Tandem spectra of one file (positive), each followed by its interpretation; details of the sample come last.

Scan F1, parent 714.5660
711.532 : 71
697.545 : 39
433.319 : 56
416.302 : 89 C22H42NO6+
415.303 : 386
414.301 : 1000 C26H40NO3+
340.270 : 55
339.267 : 62 C24H35O+
321.258 : 71 C24H33+
320.214 : 45
312.285 : 41
306.206 : 43 C18H28NO3+
304.190 : 48 C18H26NO3+
292.191 : 42 C17H26NO3+
265.193 : 82
257.187 : 44
252.164 : 37
243.176 : 65 C17H23O+
239.181 : 46
229.190 : 49
229.159 : 92 C16H21O+
227.170 : 55
215.180 : 218 C16H23+
203.141 : 90
201.164 : 49 C15H21+
177.137 : 49
176.157 : 53
163.149 : 55
161.132 : 42 C12H17+
159.116 : 36
158.080 : 49
147.117 : 55 C11H15+
135.114 : 35
121.102 : 54 C9H13+
119.088 : 36
109.103 : 48
Result: C44H76NO6+; most likely C44H75NO6 as [M+H]+. No structure assigned. Likely class: Steroids and steroid derivatives. (p = 0.90). RT 786 s.
Possible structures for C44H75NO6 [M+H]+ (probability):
  CCCCCCCCC=CCCCCCCCC(=O)OC1CCC2(C)C(CCC3C2CC(O)C2(C)C(C(C)CCC(=O)NCC(=O)O)CCC32)C1 (in silico), p=0.14
  other, p=0.86

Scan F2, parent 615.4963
615.498 : 1000 precursor
573.374 : 48
333.240 : 80
323.256 : 100
321.238 : 253 C18H34NaO3+
283.265 : 55
Result: Ion formula probably C37H68NaO5+. (p = 0.82). RT 809 s.

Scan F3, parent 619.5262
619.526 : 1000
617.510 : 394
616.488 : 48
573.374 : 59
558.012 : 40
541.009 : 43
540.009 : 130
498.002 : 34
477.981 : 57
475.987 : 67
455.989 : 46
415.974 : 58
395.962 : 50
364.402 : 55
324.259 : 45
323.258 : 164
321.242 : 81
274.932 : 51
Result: Ion formula probably C39H71O5+. This scan alone may not settle the call. RT 757 s.

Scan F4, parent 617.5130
617.513 : 1000 precursor
615.494 : 29
615.410 : 5
324.258 : 15
323.255 : 67 C18H36NaO3+
321.238 : 6
319.223 : 7 C18H32NaO3+
317.246 : 10
Result: C37H70NaO5+; most likely C37H70O5 as [M+Na]+. No structure assigned. (p = 0.73). RT 813 s.

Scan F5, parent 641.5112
641.511 : 1000 precursor
638.470 : 55
357.276 : 79 C22H38NaO2+
336.255 : 64
335.259 : 124 C21H35O3+
313.274 : 70 C19H37O3+
161.131 : 69 C12H17+
Result: Ion formula probably C39H70NaO5+. RT 790 s.

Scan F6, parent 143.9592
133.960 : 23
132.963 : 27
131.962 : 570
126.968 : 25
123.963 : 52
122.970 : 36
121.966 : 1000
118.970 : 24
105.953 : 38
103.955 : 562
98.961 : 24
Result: Reads as inorganic or metal-containing ion. (p = 0.80). RT 820 s.

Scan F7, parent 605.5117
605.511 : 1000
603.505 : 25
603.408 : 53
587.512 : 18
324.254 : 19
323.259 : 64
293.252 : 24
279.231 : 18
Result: The ion is C36H70NaO5+. This ion alone may not settle the call. RT 782 s.

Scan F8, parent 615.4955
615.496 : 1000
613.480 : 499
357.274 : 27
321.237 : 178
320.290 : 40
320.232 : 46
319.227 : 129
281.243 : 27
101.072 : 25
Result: Ion formula probably C39H67O5+. This scan alone may not settle the call. RT 778 s.

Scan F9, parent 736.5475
736.549 : 1000 precursor
733.513 : 32
732.517 : 33
719.531 : 26
718.537 : 62 C44H73NNaO5+ (loss of H2O)
661.527 : 42
456.304 : 27
454.290 : 59 C26H41NNaO4+
436.281 : 30 C26H39NNaO3+
415.305 : 31 C23H43O6+
414.305 : 34
144.073 : 36
Result: Ion formula probably C44H75NNaO6+. This scan alone may not settle the call. (p = 0.76). RT 779 s.
Possible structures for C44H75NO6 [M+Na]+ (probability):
  CCCCCCCCC=CCCCCCCCC(=O)OC1CCC2(C)C(CCC3C2CC(O)C2(C)C(C(C)CCC(=O)NCC(=O)O)CCC32)C1 (in silico), p=0.13
  other, p=0.87

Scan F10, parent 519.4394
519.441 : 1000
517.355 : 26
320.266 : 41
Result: The ion is C31H60NaO4+. This ion alone may not settle the call. RT 784 s.

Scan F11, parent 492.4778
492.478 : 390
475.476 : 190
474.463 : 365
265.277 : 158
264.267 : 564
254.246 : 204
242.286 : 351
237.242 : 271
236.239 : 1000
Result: Ion formula probably C32H62NO2+. This scan alone may not settle the call. RT 761 s.

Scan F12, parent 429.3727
429.372 : 879 precursor
427.301 : 71
303.230 : 37
233.150 : 53
205.120 : 64
203.115 : 44
201.122 : 56
191.107 : 131 C12H15O2+
177.090 : 146 C11H13O2+
176.079 : 52
174.105 : 35
166.097 : 117
165.091 : 1000 C10H13O2+
164.082 : 245 C10H12O2+•
163.110 : 113
161.126 : 43
149.095 : 78 C10H13O+
137.094 : 56
136.088 : 51
109.102 : 40
Result: The ion is C29H49O2+. This scan alone may not settle the call. (p = 0.97). RT 789 s.

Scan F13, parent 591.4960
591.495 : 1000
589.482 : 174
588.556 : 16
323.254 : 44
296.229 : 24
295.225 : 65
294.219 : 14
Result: The ion is C35H68NaO5+. RT 803 s.

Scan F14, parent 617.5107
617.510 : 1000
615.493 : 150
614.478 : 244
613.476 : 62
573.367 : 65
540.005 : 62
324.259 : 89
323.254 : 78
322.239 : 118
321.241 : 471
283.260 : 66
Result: Ion formula probably C37H70NaO5+. RT 755 s.

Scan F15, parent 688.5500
672.540 : 77
670.538 : 67 C42H72NO5+ (loss of H2O)
432.313 : 51 C26H42NO4+
416.310 : 121
415.303 : 269
414.300 : 1000 C26H40NO3+
340.274 : 97
339.268 : 120 C24H35O+
278.167 : 122 C20H22O+•
264.159 : 67 C15H22NO3+
257.191 : 81
250.142 : 48
243.212 : 64 C18H27+
243.177 : 115
239.176 : 71
217.197 : 74
215.179 : 180 C16H23+
203.152 : 56
202.162 : 80
201.164 : 79 C15H21+
199.153 : 75
161.129 : 51
159.119 : 90
158.078 : 62
135.117 : 89 C10H15+
107.083 : 59
Result: Tentatively CCCCCCCCCCCCCCCC(=O)OC1CCC2(C)C(CCC3C2CC(O)C2(C)C(C(C)CCC(=O)NCC(=O)O)CCC32)C1 or a related isomer (C42H73NO6, [M+H]+). Likely class: Steroids and steroid derivatives. (p = 0.52). RT 788 s.
Possible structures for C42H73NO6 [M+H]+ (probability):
  CCCCCCCCCCCCCCCC(=O)OC1CCC2(C)C(CCC3C2CC(O)C2(C)C(C(C)CCC(=O)NCC(=O)O)CCC32)C1, p=0.24
  CCCCCCCCCCCCCCCC(=O)OC1CC2C(CCC3CC(O)CCC32C)C2CCC(C(C)CCC(=O)NCC(=O)O)C12C (in silico), p=0.07
  CCCCCCCCCCCCCCCC(=O)OC1CC2CC(O)CCC2(C)C2CCC3(C)C(C(C)CCC(=O)NCC(=O)O)CCC3C12 (in silico), p=0.03
  other, p=0.66

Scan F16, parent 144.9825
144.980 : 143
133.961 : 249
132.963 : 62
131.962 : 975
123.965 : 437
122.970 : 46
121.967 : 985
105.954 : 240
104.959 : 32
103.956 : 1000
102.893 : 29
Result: Reads as inorganic or metal-containing ion. (p = 0.80). RT 821 s.

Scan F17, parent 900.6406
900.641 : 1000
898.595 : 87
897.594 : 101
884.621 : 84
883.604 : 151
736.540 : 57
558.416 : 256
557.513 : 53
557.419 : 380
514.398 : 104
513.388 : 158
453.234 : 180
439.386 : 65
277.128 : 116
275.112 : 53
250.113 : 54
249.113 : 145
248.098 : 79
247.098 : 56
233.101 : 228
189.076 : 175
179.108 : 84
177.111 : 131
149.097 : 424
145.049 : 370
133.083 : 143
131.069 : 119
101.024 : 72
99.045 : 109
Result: Small ions: 149.097 C10H13O+, 99.045 C5H7O2+. No formula scored well. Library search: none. RT 750 s.

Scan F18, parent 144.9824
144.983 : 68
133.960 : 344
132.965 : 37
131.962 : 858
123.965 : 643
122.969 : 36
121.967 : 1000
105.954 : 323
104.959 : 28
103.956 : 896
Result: Reads as inorganic or metal-containing ion. (p = 0.80). RT 765 s.

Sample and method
Organism: Homo sapiens
MS platform: maXis
Study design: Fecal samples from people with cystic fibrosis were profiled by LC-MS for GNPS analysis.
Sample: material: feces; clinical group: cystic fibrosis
Study: CF Fecal study
Repository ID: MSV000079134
